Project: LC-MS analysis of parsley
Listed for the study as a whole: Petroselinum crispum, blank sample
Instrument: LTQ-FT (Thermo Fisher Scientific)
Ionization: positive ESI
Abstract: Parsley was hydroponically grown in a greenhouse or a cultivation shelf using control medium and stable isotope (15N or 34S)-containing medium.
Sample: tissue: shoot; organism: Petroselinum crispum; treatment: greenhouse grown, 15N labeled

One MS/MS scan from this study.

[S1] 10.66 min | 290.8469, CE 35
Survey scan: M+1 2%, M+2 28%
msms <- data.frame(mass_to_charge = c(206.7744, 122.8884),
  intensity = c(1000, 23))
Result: Likely inorganic or metal-containing ion. This scan alone may not settle the call. Confidence 0.78.
